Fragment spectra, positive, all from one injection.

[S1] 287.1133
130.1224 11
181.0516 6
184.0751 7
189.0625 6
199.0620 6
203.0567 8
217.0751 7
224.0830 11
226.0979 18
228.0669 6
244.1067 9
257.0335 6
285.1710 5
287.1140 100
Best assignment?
Formula candidates: C14H15N4O3+ (score 0.21, explains 77%). Precursor loses HNCO to 244.1067. Retention time: 1.2 min.

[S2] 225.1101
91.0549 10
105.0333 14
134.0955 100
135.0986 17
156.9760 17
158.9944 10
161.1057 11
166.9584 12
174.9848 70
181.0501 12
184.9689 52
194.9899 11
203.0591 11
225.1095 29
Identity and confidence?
Tentative composition C10H18NaO4+. The call may need more than this one scan. Some main peaks are unassigned, so the spectrum may be mixed. Retention time: 1.3 min.

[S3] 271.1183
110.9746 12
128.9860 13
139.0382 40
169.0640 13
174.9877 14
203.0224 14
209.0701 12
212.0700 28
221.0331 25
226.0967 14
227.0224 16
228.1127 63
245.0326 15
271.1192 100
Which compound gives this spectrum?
Probably not a sample metabolite as such: calcium adduct ion, CaC8H22N3O3Na+. Retention time: 1.6 min.

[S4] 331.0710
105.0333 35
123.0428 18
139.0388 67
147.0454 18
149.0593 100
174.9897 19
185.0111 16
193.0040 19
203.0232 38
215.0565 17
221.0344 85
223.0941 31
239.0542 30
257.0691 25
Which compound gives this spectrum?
Formula candidates: C11H15N4O6S+ (score 0.16, explains 96%). Precursor loses C2H2O3 to 257.0691, C6H10O4 to 185.0111. Retention time: 1.6 min.

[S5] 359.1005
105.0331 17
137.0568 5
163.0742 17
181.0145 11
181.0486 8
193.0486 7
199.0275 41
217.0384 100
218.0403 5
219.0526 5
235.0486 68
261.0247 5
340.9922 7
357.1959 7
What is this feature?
Formula candidates: C14H20N2O7P+ (score 0.28, explains 83%). Retention time: 2.0 min.

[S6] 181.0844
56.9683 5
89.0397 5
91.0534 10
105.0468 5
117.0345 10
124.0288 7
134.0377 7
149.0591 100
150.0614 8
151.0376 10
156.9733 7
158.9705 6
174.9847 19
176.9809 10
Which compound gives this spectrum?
Formula candidates: C10H13O3+ (score 0.23, explains 44%). Precursor loses CH4O to 149.0591. Retention time: 2.3 min.

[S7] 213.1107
79.0535 13 C6H7+
84.9599 36
95.0478 15 C6H7O+
105.0345 64 C7H5O+
105.0697 16 C8H9+
106.0379 15
107.0478 42 C7H7O+
123.0431 36 C7H7O2+ (loss of C4H10O2)
135.0799 19 C9H11O+ (loss of C2H6O3)
149.0588 30 C9H9O2+ (loss of C2H8O2)
163.0751 20 C10H11O2+ (loss of CH6O2)
167.0699 100 C9H11O3+ (loss of C2H6O)
181.0509 15
193.1345 19
Which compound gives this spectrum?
Likely formula C11H16O4 ([M+H]+, ion C11H17O4+). Retention time: 2.4 min.
Possible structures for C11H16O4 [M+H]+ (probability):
4-(3-hydroxypropyl)-2,6-dimethoxyphenol, COc1cc(CCCO)cc(OC)c1O (0.10)
2-[2-hydroxyethoxy(phenyl)methoxy]ethanol, OCCOC(OCCO)c1ccccc1 (0.04)
not listed (0.86)

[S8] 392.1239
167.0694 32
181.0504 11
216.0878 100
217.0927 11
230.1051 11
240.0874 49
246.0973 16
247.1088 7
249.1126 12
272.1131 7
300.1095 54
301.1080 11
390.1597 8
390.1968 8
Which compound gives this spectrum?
Formula candidates: C19H23NO6P+ (score 0.11, explains 89%). Retention time: 2.8 min.

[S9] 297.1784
151.1238 13 C9H15N2+
179.1181 20 C10H15N2O+
191.1551 15 C12H19N2+
193.0446 10
197.1289 8 C10H17N2O2+
207.1486 9 C12H19N2O+ (loss of C3H6O3)
223.0280 9
237.0349 7
237.1590 17 C13H21N2O2+ (loss of C2H4O2)
241.0379 9
251.1759 12 C14H23N2O2+ (loss of CH2O2)
279.1701 100 C15H23N2O3+ (loss of H2O)
280.1745 15
297.1796 97 C15H25N2O4+ precursor
Which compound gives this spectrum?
Tentative composition C15H25N2O4+. This scan alone may not settle the call. Retention time: 2.9 min.
Possible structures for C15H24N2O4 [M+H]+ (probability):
CC1CCC2C(C)C(=O)N(N)C3OC4(C)CCC1C23OO4 (0.17)
not listed (0.83)

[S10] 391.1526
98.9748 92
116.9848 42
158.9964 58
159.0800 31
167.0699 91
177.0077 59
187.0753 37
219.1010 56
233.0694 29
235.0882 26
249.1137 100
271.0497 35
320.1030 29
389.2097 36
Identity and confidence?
Probably not a sample metabolite as such: calcium adduct ion, CaC15H29NO8+. Retention time: 3.1 min.

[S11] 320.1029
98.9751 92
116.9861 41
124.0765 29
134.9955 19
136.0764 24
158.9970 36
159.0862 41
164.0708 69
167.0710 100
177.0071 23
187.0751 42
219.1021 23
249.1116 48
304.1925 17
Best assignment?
Probably not a sample metabolite as such: calcium adduct ion, CaC14H20N2O4+. Retention time: 3.1 min.

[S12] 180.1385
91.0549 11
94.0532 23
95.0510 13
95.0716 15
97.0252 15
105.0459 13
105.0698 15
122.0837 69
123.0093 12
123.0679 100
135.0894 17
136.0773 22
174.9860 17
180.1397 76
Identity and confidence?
Tentative composition C11H18NO+. Retention time: 3.2 min.

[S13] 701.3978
181.0501 1 C9H9O4+
323.1172 1
327.1138 1
329.1291 2
341.1285 2
345.1241 3
401.0784 3
493.2146 1 C18H37O15+
511.2253 12 C18H39O16+
512.2297 3
513.2396 4
514.2406 1
515.2184 2
701.3979 100 C30H62NaO16+ precursor
Best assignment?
Likely HO-PEG15-OH, OCCOCCOCCOCCOCCOCCOCCOCCOCCOCCOCCOCCOCCOCCOCCO (C30H62O16, [M+Na]+). This ion alone may not settle the call. Retention time: 3.5 min.

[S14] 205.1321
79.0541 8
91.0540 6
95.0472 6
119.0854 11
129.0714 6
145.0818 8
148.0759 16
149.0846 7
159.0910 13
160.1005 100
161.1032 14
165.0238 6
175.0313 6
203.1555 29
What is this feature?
Tentative composition C10H18N2NaO+. This ion alone may not settle the call. Some main peaks are unassigned, so the spectrum may be mixed. Retention time: 3.6 min.

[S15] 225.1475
81.0704 10 C6H9+
91.0530 10 C7H7+
93.0695 20 C7H9+
105.0691 10 C8H9+
107.0852 8 C8H11+
109.0649 16 C7H9O+
121.1014 28 C9H13+
123.0829 9
145.1032 11 C11H13+ (loss of C2H8O3)
154.1222 10
174.9848 13
184.9689 10
207.1864 24
225.1470 100 C13H21O3+ precursor
Identity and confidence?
Tentative composition C13H21O3+. Retention time: 3.6 min.

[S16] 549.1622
153.0551 2 C8H9O3+
181.0502 15 C9H9O4+
182.0541 3
185.0826 4 C9H13O4+
220.0368 3
233.0800 8
285.0671 2
337.1077 30
337.1645 7
337.2035 4
338.1118 6
339.1436 2
339.1793 3
549.1625 100 C24H30NaO13+ precursor
Identity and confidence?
Tentatively COc1cc(C(=O)OCC2OC(Oc3cc(OC)c(OC)c(OC)c3)C(O)C(O)C2O)cc(OC)c1O or a related isomer (C24H30O13, [M+Na]+). This ion alone may not settle the call. Retention time: 3.7 min.

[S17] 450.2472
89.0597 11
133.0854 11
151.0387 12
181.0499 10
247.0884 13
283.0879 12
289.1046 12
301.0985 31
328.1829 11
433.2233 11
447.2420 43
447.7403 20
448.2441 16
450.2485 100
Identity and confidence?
Precursor loses NH3 to 433.2233. By mass alone: 89.0597 C4H9O2+. Commonly read as 89.0597 (polyethylene glycol unit), though other structures fit. Retention time: 3.8 min.

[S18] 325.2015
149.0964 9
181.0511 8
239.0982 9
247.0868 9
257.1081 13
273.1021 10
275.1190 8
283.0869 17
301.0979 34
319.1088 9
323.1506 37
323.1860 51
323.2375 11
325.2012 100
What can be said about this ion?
Likely metal adduct ion. Retention time: 3.8 min.

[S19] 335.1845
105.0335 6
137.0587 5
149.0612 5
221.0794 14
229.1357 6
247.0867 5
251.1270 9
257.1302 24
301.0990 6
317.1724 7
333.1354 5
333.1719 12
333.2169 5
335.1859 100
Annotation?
Tentative composition C17H28NaO5+. The call may need more than this one scan. Retention time: 3.8 min.

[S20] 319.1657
107.0496 100 C7H7O+
108.0525 8
133.0656 27 C9H9O+
134.0629 10
145.0652 7 C10H9O+
147.0814 13 C10H11O+
148.0765 42 C9H10NO+
149.0817 6
161.0973 5 C11H13O+
166.0875 24 C9H12NO2+
176.0722 7 C10H10NO2+
187.1136 12 C13H15O+
194.0824 33 C10H12NO3+
317.1374 9
What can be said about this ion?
Tentative composition C17H23N2O4+. Retention time: 3.9 min.
Possible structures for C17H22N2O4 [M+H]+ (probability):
Phomamide, CC(C)=CCOc1ccc(CC2NC(=O)C(CO)NC2=O)cc1 (0.12)
not listed (0.88)

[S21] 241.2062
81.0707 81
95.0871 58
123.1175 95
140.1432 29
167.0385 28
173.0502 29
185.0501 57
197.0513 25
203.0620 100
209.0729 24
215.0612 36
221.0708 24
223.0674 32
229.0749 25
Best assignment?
Unassigned. Retention time: 4.0 min.

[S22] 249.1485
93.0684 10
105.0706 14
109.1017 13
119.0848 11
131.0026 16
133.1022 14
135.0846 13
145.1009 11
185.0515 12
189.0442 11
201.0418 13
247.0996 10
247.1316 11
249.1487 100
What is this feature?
Tentative composition C15H21O3+. Retention time: 4.0 min.

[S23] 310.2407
107.0501 11 C7H7O+
107.0855 7 C8H11+
133.0636 7 C9H9O+
163.1134 7 C11H15O+
192.1394 9 C12H18NO+
264.2344 9 C17H30NO+ (loss of CH2O2)
283.0861 9
290.2137 35
291.2178 10
292.2296 100 C18H30NO2+ (loss of H2O)
293.2299 17
301.0995 11
308.2266 40
310.2410 54 C18H32NO3+ precursor
Best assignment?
Tentative composition C18H32NO3+. This scan alone may not settle the call. Retention time: 4.1 min.

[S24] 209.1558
77.0389 10 C6H5+
93.0716 10 C7H9+
95.0502 12 C6H7O+
95.0866 7 C7H11+
105.0350 100 C7H5O+
109.0706 7
115.0071 9
133.0164 9
149.0614 48
151.1111 7 C10H15O+ (loss of C3H6O)
166.1495 11
175.0645 9
185.0856 7
203.0959 16
What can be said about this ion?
The ion is C13H21O2+. This scan alone may not settle the call. Retention time: 4.2 min.

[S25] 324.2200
123.0817 2
138.0557 15 C7H8NO2+
139.0624 3
152.0701 3
194.1199 9 C11H16NO2+
195.1267 11
208.1340 4
278.2144 13 C17H28NO2+ (loss of CH2O2)
279.2154 3
305.2253 9
306.2099 92 C18H28NO3+ (loss of H2O)
307.2137 14
322.1766 3
324.2208 100 C18H30NO4+ precursor
Best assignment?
Likely formula C18H29NO4 ([M+H]+, ion C18H30NO4+). This scan alone may not settle the call. Retention time: 4.3 min.

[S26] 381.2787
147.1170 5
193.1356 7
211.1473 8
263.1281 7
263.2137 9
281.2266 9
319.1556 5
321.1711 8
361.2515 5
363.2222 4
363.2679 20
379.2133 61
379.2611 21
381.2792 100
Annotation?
Precursor loses H2O to 363.2679. Retention time: 4.3 min.

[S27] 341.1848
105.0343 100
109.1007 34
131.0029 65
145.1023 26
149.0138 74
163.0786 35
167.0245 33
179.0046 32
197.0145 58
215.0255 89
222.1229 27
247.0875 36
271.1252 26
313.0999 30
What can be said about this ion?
No confident match or formula. Retention time: 4.5 min.

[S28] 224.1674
91.0557 5 C7H7+
93.0703 7 C7H9+
94.0670 5 C6H8N+
107.0862 7 C8H11+
117.0707 10 C9H9+
118.0663 5 C8H8N+
119.0738 10
120.0816 6 C8H10N+
132.0824 5
134.0977 100 C9H12N+ (loss of C4H10O2)
135.1013 8
145.0897 5
146.0980 10 C10H12N+ (loss of C3H10O2)
188.1466 5
Best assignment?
Tentative composition C13H22NO2+. This scan alone may not settle the call. Retention time: 4.5 min.

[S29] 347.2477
81.0714 29 C6H9+
95.0866 37 C7H11+
107.0860 30 C8H11+
109.1020 41 C8H13+
121.1024 39 C9H13+
123.1182 26 C9H15+
133.1019 45 C10H13+
145.1021 25 C11H13+
147.1189 24 C11H15+
149.0979 26 C10H13O+
245.0724 33
251.1285 28
275.2042 74 C18H27O2+ (loss of H8O4)
293.2142 100 C18H29O3+ (loss of 3 H2O)
What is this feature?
Likely formula C18H34O6 ([M+H]+, ion C18H35O6+). Retention time: 4.5 min.
Possible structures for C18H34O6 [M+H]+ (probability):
Phloionic acid, O=C(O)CCCCCCCC(O)C(O)CCCCCCCC(=O)O (0.30)
13-(2,3-dihydroxycyclopentyl)-6,7-dihydroxytridecanoic acid, O=C(O)CCCCC(O)C(O)CCCCCCC1CCC(O)C1O (0.03)
O=C(O)CCCCCCCCC(O)C(O)CCCCCCC(=O)O (in silico) (0.03)
not listed (0.64)

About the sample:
Species: Homo sapiens
Acquired on: impact
This injection: material: feces; method: C18 reverse phase, positive ESI, Bruker Maxis Impact; extract: methanol-water (1:1); clinical group: healthy
Dataset: SEED Grants - - Fecal
